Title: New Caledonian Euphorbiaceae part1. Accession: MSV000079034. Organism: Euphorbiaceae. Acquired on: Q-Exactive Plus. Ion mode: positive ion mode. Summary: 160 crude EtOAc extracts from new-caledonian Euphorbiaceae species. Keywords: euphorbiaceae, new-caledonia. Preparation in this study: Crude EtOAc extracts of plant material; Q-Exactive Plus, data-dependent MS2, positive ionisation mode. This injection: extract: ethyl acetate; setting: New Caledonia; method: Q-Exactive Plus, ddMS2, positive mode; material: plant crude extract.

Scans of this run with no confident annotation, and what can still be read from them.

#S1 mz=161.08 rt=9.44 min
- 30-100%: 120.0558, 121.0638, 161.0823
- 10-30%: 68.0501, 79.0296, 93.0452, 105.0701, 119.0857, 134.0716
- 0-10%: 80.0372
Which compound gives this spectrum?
By mass alone: 93.0452 C5H5N2+, 79.0296 C4H3N2+. No formula scored well. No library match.

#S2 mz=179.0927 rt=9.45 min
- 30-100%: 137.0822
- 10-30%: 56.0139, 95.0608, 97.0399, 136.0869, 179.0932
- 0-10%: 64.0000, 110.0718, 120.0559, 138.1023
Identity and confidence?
By mass alone: 137.0822 C6H9N4+, 136.0869 C7H10N3+, 120.0559 C6H6N3+, 110.0718 C5H8N3+, 97.0399 C4H5N2O+, 95.0608 C5H7N2+. No formula scored well. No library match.

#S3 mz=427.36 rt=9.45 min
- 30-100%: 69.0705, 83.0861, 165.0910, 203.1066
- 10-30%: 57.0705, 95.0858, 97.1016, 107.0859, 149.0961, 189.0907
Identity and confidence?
By mass alone: 149.0961 C10H13O+, 107.0859 C8H11+, 97.1016 C7H13+, 95.0858 C7H11+, 83.0861 C6H11+, 69.0705 C5H9+. No formula scored well. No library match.

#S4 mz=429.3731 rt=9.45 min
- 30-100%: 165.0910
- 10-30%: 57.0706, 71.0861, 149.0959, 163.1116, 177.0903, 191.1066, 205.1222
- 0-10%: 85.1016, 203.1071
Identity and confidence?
By mass alone: 163.1116 C11H15O+, 149.0959 C10H13O+, 85.1016 C6H13+, 71.0861 C5H11+. No formula scored well. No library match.

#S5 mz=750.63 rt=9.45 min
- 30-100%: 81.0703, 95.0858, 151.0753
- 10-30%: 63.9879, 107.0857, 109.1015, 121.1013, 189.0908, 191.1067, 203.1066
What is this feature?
By mass alone: 121.1013 C9H13+, 109.1015 C8H13+, 107.0857 C8H11+, 95.0858 C7H11+, 81.0703 C6H9+. No formula scored well. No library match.

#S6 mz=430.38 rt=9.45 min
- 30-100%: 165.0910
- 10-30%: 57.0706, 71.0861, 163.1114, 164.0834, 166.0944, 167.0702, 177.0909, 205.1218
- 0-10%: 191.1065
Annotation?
By mass alone: 71.0861 C5H11+. No formula scored well. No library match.

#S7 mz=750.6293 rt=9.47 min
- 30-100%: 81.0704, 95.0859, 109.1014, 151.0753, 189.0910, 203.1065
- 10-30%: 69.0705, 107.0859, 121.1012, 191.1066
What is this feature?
By mass alone: 121.1012 C9H13+, 109.1014 C8H13+, 107.0859 C8H11+, 95.0859 C7H11+, 81.0704 C6H9+. No formula scored well. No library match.

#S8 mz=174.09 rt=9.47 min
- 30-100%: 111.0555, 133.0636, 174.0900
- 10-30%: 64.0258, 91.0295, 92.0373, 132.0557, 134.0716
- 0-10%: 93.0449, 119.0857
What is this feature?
By mass alone: 134.0716 C7H8N3+, 132.0557 C7H6N3+, 119.0857 C9H11+. No formula scored well. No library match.

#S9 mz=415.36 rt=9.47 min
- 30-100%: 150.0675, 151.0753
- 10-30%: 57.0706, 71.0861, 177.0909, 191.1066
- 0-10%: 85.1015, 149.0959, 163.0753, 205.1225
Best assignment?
By mass alone: 149.0959 C10H13O+, 85.1015 C6H13+, 71.0861 C5H11+. No formula scored well. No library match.

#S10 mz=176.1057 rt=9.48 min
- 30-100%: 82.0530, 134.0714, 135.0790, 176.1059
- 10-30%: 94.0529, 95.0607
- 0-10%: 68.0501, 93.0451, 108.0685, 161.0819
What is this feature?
By mass alone: 161.0819 C8H9N4+, 134.0714 C7H8N3+, 68.0501 C4H6N+. No formula scored well. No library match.

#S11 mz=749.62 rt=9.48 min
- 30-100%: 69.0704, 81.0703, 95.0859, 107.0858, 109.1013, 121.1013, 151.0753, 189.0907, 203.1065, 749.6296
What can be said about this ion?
By mass alone: 121.1013 C9H13+, 109.1013 C8H13+, 107.0858 C8H11+, 95.0859 C7H11+, 81.0703 C6H9+, 69.0704 C5H9+. No formula scored well. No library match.

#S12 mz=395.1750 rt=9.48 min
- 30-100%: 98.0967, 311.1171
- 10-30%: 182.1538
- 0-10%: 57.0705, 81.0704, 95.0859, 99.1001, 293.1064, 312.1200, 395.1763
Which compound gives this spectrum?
By mass alone: 98.0967 C6H12N+. No formula scored well. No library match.

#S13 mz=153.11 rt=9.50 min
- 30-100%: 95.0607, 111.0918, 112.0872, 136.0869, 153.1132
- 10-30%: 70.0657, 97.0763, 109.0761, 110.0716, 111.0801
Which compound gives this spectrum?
By mass alone: 70.0657 C4H8N+. Commonly read as 70.0657 (proline immonium), though other structures fit. No formula scored well. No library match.

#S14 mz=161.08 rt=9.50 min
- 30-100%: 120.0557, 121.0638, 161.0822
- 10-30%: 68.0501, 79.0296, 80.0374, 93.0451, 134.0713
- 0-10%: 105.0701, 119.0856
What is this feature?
By mass alone: 93.0451 C5H5N2+, 79.0296 C4H3N2+, 68.0501 C4H6N+. No formula scored well. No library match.

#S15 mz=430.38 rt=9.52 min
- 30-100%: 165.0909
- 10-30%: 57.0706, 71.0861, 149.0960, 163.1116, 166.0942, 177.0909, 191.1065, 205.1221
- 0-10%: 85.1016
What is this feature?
By mass alone: 163.1116 C11H15O+, 149.0960 C10H13O+, 85.1016 C6H13+, 71.0861 C5H11+. No formula scored well. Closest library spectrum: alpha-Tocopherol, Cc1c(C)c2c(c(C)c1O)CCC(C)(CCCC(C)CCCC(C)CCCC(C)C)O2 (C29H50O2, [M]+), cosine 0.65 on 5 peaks; too weak to name it.

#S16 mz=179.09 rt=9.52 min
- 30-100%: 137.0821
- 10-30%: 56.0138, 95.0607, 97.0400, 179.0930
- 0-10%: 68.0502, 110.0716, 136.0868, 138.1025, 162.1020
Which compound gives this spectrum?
By mass alone: 137.0821 C6H9N4+, 110.0716 C5H8N3+, 97.0400 C4H5N2O+, 95.0607 C5H7N2+. No formula scored well. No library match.

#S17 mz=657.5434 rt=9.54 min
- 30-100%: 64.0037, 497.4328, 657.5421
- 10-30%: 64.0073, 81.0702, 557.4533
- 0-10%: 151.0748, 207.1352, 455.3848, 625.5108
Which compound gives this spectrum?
By mass alone: 81.0702 C6H9+. No formula scored well. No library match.

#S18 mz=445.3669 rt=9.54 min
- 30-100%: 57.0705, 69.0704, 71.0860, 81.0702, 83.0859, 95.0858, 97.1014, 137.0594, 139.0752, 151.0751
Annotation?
By mass alone: 97.1014 C7H13+, 95.0858 C7H11+, 83.0859 C6H11+, 81.0702 C6H9+, 71.0860 C5H11+, 69.0704 C5H9+. No formula scored well. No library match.

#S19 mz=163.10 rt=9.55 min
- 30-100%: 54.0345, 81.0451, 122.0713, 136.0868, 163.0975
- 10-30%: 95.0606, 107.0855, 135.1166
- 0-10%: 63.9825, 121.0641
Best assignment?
By mass alone: 107.0855 C8H11+, 81.0451 C4H5N2+. No formula scored well. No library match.

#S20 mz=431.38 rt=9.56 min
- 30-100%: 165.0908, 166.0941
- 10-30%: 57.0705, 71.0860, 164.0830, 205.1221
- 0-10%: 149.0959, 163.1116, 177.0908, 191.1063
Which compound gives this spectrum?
By mass alone: 163.1116 C11H15O+, 149.0959 C10H13O+, 71.0860 C5H11+. No formula scored well. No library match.

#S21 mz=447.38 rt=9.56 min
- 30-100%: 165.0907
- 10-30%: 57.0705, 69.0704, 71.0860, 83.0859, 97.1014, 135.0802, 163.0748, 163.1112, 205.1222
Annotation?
By mass alone: 135.0802 C9H11O+, 97.1014 C7H13+, 83.0859 C6H11+, 71.0860 C5H11+, 69.0704 C5H9+. No formula scored well. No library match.

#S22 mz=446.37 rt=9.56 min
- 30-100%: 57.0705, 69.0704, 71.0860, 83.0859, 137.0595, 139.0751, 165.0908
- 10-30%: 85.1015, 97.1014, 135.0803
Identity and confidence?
Tentative composition C29H49O3+. What was isolated is the M+1 isotope of that ion.

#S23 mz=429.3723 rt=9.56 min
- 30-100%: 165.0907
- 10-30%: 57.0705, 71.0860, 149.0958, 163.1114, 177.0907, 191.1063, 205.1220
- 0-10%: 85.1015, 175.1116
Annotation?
By mass alone: 149.0958 C10H13O+, 85.1015 C6H13+, 71.0860 C5H11+. No formula scored well. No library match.

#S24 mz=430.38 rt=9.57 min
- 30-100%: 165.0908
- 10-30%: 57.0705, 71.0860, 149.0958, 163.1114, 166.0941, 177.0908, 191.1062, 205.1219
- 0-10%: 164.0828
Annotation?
By mass alone: 149.0958 C10H13O+, 71.0860 C5H11+. No formula scored well. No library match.

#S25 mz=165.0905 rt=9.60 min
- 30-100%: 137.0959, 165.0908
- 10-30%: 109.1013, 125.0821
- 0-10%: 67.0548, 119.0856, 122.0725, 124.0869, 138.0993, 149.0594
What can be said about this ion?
By mass alone: 137.0959 C9H13O+, 124.0869 C6H10N3+, 119.0856 C9H11+, 109.1013 C8H13+, 67.0548 C5H7+. No formula scored well. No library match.

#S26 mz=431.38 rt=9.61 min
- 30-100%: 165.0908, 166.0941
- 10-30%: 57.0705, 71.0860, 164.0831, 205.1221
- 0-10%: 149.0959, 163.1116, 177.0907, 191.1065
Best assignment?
By mass alone: 163.1116 C11H15O+, 149.0959 C10H13O+, 71.0860 C5H11+. No formula scored well. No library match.

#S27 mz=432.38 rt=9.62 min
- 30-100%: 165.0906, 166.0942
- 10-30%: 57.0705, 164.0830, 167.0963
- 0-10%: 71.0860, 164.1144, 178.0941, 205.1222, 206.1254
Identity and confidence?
By mass alone: 71.0860 C5H11+. No formula scored well. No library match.

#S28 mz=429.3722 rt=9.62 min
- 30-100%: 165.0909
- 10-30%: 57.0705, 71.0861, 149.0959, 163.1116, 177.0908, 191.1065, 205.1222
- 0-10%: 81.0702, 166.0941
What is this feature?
By mass alone: 163.1116 C11H15O+, 149.0959 C10H13O+, 81.0702 C6H9+, 71.0861 C5H11+. No formula scored well. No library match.

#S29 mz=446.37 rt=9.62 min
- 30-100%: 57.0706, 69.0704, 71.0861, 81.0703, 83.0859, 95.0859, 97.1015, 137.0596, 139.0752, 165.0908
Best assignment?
Tentative composition C29H49O3+. What was isolated is the M+1 isotope of that ion.

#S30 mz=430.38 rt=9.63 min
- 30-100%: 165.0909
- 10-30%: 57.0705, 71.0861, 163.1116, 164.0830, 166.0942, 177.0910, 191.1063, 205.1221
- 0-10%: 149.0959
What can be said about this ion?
By mass alone: 163.1116 C11H15O+, 149.0959 C10H13O+, 71.0861 C5H11+. No formula scored well. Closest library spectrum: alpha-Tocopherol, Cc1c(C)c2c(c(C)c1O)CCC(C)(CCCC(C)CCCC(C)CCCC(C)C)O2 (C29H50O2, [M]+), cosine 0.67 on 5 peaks; too weak to name it.

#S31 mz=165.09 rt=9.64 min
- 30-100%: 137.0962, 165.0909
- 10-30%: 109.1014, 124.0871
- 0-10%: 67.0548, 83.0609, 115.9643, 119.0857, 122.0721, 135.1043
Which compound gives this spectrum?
By mass alone: 137.0962 C9H13O+, 124.0871 C6H10N3+, 119.0857 C9H11+, 109.1014 C8H13+, 67.0548 C5H7+. No formula scored well. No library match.

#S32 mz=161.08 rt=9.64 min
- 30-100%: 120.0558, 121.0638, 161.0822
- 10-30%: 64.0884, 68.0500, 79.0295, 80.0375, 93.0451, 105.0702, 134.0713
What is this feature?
By mass alone: 93.0451 C5H5N2+, 79.0295 C4H3N2+, 68.0500 C4H6N+. No formula scored well. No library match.

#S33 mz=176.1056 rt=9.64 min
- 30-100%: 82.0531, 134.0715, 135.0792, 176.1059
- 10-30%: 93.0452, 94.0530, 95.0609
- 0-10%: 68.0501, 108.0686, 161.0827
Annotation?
By mass alone: 161.0827 C8H9N4+, 134.0715 C7H8N3+. No formula scored well. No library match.

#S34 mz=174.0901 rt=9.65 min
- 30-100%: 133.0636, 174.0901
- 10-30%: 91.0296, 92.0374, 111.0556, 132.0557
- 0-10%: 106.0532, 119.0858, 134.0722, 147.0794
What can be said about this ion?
By mass alone: 132.0557 C7H6N3+, 119.0858 C9H11+. No formula scored well. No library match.
